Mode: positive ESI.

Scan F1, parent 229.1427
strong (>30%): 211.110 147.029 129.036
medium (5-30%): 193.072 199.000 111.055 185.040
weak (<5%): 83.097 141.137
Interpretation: Best ion formula, uncertain: C12H21O4+. A better scan would help confirm this. Much of the strong signal is not assigned to this ion. Retention 8.3 min.

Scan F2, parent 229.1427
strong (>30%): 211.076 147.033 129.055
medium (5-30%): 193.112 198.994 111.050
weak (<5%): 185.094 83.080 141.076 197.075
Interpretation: Best ion formula, uncertain: C12H21O4+. A better scan would help confirm this. Much of the strong signal is not assigned to this ion. Retention 8.3 min.

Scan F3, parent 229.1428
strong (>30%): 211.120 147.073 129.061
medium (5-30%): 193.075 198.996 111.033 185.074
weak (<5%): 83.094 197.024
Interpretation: Best ion formula, uncertain: C12H21O4+. A better scan would help confirm this. Much of the strong signal is not assigned to this ion. Retention 8.4 min.

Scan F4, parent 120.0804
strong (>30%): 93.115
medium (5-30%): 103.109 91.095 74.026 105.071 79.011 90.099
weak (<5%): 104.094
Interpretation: Best ion formula, uncertain: C8H10N+. A better scan would help confirm this. Much of the strong signal is not assigned to this ion. Retention 8.4 min.

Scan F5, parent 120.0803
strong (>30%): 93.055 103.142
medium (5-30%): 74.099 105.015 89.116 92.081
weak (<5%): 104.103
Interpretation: Best ion formula, uncertain: C8H10N+. A better scan would help confirm this. Much of the strong signal is not assigned to this ion. Retention 8.3 min.

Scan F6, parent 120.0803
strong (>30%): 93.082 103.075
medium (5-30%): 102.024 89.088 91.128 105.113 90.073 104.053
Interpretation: Best ion formula, uncertain: C8H10N+. A better scan would help confirm this. Much of the strong signal is not assigned to this ion. Retention 8.4 min.

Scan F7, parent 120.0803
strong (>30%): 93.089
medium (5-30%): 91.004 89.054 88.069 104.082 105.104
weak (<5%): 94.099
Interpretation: Best ion formula, uncertain: C8H10N+. A better scan would help confirm this. Much of the strong signal is not assigned to this ion. Retention 8.3 min.

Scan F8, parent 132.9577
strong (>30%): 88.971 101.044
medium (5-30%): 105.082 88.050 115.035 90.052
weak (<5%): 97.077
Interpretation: Likely inorganic or metal-containing ion. A better scan would help confirm this. Retention 8.4 min.

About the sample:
Mass spectrometer: LTQ Orbitrap Velos (Thermo Scientific)
Run details: run type: pooled QC
Study: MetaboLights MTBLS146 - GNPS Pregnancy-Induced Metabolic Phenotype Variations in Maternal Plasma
Tags: Homo sapiens
